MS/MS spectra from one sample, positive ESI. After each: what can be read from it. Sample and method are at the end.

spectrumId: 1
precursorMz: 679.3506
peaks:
  - [290.2337, 69, "C15H32NO4+"]
  - [409.2510, 49]
  - [473.2303, 41]
  - [503.2409, 66]
  - [549.2843, 149, "C34H37N4O3+"]
  - [550.2884, 52]
  - [559.2696, 999, "C35H35N4O3+"]
  - [560.2725, 387]
  - [561.2777, 101]
  - [577.2795, 88, "C35H37N4O4+"]
  - [587.2642, 202]
  - [588.2681, 75]
  - [593.2751, 277, "C35H37N4O5+"]
  - [594.2774, 94]
  - [633.3064, 618, "C38H41N4O5+"]
  - [634.3102, 307]
  - [635.3107, 69]
  - [649.3025, 50, "C38H41N4O6+"]
  - [676.5122, 148]
  - [677.5029, 174]
  - [679.3494, 579, "precursor"]
Call: Ion formula probably C40H47N4O6+. Eluted at 6.3 min.

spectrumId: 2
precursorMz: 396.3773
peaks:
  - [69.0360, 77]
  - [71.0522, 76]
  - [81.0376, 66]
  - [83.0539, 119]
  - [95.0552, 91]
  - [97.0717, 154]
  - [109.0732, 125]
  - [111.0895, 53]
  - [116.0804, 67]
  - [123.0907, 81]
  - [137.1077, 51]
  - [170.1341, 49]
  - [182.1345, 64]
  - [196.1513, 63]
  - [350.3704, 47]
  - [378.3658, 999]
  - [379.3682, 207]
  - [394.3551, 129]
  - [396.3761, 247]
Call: Losses from the precursor: H2O to 378.3658. Fragments with one fitting formula: 137.1077 C8H13N2+. Eluted at 6.3 min.

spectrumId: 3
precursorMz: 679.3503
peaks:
  - [473.2294, 48]
  - [549.2846, 65, "C34H37N4O3+"]
  - [559.2691, 999, "C35H35N4O3+"]
  - [560.2722, 421]
  - [561.2776, 101]
  - [577.2802, 70, "C35H37N4O4+"]
  - [578.2850, 46]
  - [587.2647, 202, "C38H37NO5+•"]
  - [588.2682, 84]
  - [633.3074, 562, "C38H41N4O5+"]
  - [634.3105, 269]
  - [635.3134, 58]
  - [679.3500, 404, "precursor"]
Call: Ion formula probably C40H47N4O6+. Eluted at 6.4 min.

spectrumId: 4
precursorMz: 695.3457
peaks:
  - [503.2408, 138, "C29H33N3O5+•"]
  - [504.2450, 55]
  - [549.2839, 282]
  - [550.2873, 107]
  - [575.2635, 62, "C35H35N4O4+"]
  - [576.2705, 43, "C32H38N3O7+"]
  - [593.2751, 999, "C35H37N4O5+"]
  - [594.2784, 434]
  - [595.2806, 89]
  - [622.3130, 68]
  - [649.3022, 238, "C38H41N4O6+"]
  - [650.3057, 116]
  - [695.3443, 593, "precursor"]
Call: Ion C40H47N4O7+, likely [M+H]+ of C40H46N4O7; structure open. This scan alone may not settle the call. Eluted at 6.4 min.

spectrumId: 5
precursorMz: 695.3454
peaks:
  - [503.2416, 161]
  - [504.2447, 53]
  - [549.2846, 284]
  - [550.2865, 115]
  - [575.2643, 62, "C35H35N4O4+"]
  - [593.2756, 999, "C35H37N4O5+"]
  - [594.2791, 429]
  - [595.2809, 83]
  - [622.3139, 67]
  - [649.3027, 208, "C38H41N4O6+"]
  - [650.3061, 99]
  - [695.3448, 490, "precursor"]
Call: Ion formula probably C40H47N4O7+. This scan alone may not settle the call. Eluted at 6.4 min.

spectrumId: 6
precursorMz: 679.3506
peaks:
  - [549.2836, 43]
  - [559.2692, 999, "C35H35N4O3+"]
  - [560.2722, 410]
  - [561.2772, 92]
  - [577.2809, 50, "C35H37N4O4+"]
  - [587.2642, 202]
  - [588.2691, 86]
  - [633.3068, 655, "C38H41N4O5+"]
  - [634.3102, 319]
  - [635.3136, 74]
  - [679.3495, 438, "precursor"]
Call: Ion formula probably C40H47N4O6+. Eluted at 6.4 min.

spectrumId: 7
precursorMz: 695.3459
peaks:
  - [503.2420, 151, "C31H35O6+"]
  - [504.2467, 49]
  - [549.2845, 280]
  - [550.2875, 118]
  - [575.2650, 52, "C35H35N4O4+"]
  - [593.2754, 999, "C35H37N4O5+"]
  - [594.2786, 458]
  - [595.2831, 91]
  - [601.3167, 57]
  - [622.3137, 73]
  - [649.3038, 228]
  - [650.3054, 108]
  - [675.3564, 55]
  - [695.3454, 511, "precursor"]
Call: Ion C40H47N4O7+, likely [M+H]+ of C40H46N4O7; structure open. This scan alone may not settle the call. Eluted at 6.4 min.

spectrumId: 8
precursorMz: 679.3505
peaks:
  - [473.2316, 46, "C30H33O5+"]
  - [549.2847, 49, "C34H37N4O3+"]
  - [559.2690, 999, "C35H35N4O3+"]
  - [560.2719, 412]
  - [561.2779, 98]
  - [577.2812, 64, "C35H37N4O4+"]
  - [587.2647, 190, "C38H37NO5+•"]
  - [588.2666, 82]
  - [633.3067, 585, "C38H41N4O5+"]
  - [634.3102, 290]
  - [635.3139, 71]
  - [679.3493, 366, "precursor"]
Call: Ion formula probably C40H47N4O6+. Eluted at 6.4 min.

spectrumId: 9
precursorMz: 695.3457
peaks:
  - [503.2419, 159, "C31H35O6+"]
  - [504.2445, 58]
  - [549.2845, 292]
  - [550.2885, 111]
  - [575.2647, 65, "C35H35N4O4+"]
  - [593.2755, 999, "C35H37N4O5+"]
  - [594.2789, 435]
  - [595.2819, 91]
  - [622.3139, 60]
  - [649.3020, 209, "C38H41N4O6+"]
  - [650.3058, 101]
  - [695.3452, 494, "precursor"]
Call: Ion C40H47N4O7+, likely [M+H]+ of C40H46N4O7; structure open. This scan alone may not settle the call. Eluted at 6.5 min.
Candidates for C40H46N4O7 [M+H]+, with the chance of each: C=Cc1c(C)c2cc3nc(c4c5[nH]c(cc6nc(cc1[nH]2)C(C)=C6CC)c(C)c5C(=O)OC4(OCC)C(=O)OC)C(CCC(=O)OCCC)C3C (in silico) (0.11); other (0.89)

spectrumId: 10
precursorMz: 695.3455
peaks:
  - [294.2295, 41]
  - [311.2858, 74]
  - [503.2413, 176]
  - [504.2427, 52]
  - [549.2844, 264]
  - [550.2867, 101]
  - [575.2642, 68, "C35H35N4O4+"]
  - [593.2749, 999, "C35H37N4O5+"]
  - [594.2786, 434]
  - [595.2794, 75]
  - [601.3153, 142]
  - [602.3182, 72]
  - [622.3112, 57]
  - [649.3018, 182, "C38H41N4O6+"]
  - [650.3052, 96]
  - [675.3561, 118]
  - [676.3605, 56]
  - [693.3674, 97]
  - [695.3458, 412, "precursor"]
Call: Ion C40H47N4O7+, likely [M+H]+ of C40H46N4O7; structure open. This scan alone may not settle the call. Eluted at 6.5 min.
Candidates for C40H46N4O7 [M+H]+, with the chance of each: C=Cc1c(C)c2cc3nc(c4c5[nH]c(cc6nc(cc1[nH]2)C(C)=C6CC)c(C)c5C(=O)OC4(OCC)C(=O)OC)C(CCC(=O)OCCC)C3C (in silico) (0.11); other (0.89)

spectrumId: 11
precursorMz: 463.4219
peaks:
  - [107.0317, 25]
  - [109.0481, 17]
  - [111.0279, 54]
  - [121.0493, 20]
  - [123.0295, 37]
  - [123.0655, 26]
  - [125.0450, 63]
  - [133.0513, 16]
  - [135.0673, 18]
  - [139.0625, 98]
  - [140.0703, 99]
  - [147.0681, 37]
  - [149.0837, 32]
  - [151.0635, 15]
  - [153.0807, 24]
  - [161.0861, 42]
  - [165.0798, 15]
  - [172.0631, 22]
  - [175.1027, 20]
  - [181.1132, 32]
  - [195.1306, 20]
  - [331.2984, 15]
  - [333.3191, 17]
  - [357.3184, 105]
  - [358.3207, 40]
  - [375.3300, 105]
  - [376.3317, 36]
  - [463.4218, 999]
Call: Fragments with one fitting formula: 140.0703 C7H10NO2+, 123.0655 C4H11O4+. Eluted at 6.5 min.

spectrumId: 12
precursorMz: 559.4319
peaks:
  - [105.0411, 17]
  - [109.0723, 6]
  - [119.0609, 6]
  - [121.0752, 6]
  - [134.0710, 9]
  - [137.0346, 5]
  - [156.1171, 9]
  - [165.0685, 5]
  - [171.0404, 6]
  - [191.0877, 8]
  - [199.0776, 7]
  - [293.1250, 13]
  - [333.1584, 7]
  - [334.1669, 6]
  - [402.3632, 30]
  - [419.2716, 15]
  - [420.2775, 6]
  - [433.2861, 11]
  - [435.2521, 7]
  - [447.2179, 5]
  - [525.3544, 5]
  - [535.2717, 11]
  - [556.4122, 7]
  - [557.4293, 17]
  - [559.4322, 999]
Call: Fragments with one fitting formula: 171.0404 C6H7N2O4+, 134.0710 C7H8N3+, 119.0609 C7H7N2+. Eluted at 6.5 min.

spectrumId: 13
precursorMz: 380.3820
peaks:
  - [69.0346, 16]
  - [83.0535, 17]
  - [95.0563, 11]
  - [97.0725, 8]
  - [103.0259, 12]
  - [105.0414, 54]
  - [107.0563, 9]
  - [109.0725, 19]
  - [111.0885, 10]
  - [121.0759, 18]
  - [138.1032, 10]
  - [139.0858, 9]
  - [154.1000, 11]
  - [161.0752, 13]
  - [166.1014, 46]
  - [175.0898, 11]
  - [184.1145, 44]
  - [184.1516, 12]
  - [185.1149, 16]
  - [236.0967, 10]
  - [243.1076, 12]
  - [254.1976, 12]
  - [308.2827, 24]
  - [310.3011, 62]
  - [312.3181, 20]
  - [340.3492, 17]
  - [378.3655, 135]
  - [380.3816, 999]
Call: Losses from the precursor: C5H8 to 312.3181. Fragments with one fitting formula: 121.0759 C7H9N2+. Eluted at 6.5 min.

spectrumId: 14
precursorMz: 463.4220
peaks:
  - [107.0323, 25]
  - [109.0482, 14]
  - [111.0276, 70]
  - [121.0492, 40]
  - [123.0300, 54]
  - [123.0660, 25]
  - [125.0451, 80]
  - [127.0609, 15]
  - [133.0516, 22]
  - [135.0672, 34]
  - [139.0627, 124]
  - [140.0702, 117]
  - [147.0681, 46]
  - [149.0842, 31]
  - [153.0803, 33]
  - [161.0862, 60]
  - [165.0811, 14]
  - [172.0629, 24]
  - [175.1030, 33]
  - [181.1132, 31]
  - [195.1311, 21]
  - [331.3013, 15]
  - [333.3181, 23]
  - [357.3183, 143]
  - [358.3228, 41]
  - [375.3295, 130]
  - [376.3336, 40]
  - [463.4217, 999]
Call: Fragments with one fitting formula: 140.0702 C7H10NO2+. Eluted at 6.5 min.

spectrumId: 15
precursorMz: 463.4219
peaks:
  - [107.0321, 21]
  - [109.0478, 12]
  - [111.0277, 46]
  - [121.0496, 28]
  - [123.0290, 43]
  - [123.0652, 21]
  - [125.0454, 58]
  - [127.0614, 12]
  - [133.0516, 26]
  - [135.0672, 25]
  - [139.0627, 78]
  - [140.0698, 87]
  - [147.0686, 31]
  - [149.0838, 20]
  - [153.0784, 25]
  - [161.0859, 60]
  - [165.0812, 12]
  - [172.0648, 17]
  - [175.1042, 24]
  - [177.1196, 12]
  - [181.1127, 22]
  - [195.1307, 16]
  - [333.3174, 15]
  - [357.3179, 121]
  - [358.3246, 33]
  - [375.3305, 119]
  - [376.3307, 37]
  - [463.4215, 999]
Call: Fragments with one fitting formula: 123.0652 C4H11O4+, 121.0496 C4H9O4+. Eluted at 6.6 min.

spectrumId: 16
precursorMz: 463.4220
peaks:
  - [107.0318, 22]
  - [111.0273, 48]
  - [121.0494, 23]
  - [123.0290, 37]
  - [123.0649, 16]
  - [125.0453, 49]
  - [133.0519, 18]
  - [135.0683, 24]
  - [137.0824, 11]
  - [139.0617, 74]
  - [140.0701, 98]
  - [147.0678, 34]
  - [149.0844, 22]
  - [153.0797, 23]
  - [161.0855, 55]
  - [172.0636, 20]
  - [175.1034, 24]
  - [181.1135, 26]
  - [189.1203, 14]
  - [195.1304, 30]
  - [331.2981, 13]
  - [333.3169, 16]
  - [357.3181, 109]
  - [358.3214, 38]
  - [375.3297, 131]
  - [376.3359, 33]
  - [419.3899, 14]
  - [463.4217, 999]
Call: Fragments with one fitting formula: 139.0617 C5H7N4O+, 137.0824 C6H9N4+. Eluted at 6.6 min.

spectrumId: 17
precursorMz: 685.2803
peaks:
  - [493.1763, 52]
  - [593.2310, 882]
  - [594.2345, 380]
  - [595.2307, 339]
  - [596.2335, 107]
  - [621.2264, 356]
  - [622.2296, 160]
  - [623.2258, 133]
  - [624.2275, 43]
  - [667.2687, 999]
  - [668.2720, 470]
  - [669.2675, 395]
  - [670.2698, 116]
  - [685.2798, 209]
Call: Losses from the precursor: H2O to 667.2687. Candidate ion formulas, none certain: C35H42FN2O11+ 0.33. Eluted at 6.6 min.

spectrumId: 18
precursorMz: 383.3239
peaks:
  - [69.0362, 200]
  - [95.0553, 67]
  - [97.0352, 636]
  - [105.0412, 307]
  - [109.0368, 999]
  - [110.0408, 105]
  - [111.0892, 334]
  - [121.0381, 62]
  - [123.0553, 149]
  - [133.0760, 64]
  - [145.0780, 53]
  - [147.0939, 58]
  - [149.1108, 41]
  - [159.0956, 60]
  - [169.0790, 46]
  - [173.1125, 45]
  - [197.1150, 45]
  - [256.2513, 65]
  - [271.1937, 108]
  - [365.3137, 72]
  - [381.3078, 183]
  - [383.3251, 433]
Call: Fragments with one fitting formula: 133.0760 C8H9N2+, 123.0553 C6H7N2O+. Eluted at 6.7 min.

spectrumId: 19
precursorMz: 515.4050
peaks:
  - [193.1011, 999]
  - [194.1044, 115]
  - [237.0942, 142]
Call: Candidate ion formulas, none certain: C30H60O2PS+ 0.36. Eluted at 6.7 min.

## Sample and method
Sample origin: Lyngbya sp.
Instrument: impact HD
Setting: Puerto Rico
Extract: dichloromethane-methanol (2:1)
Material: cyanobacterial biomass
Title: Moorena bouillonii extracts
Keywords: Cyanobacterium, Moorena bouillonii
Repository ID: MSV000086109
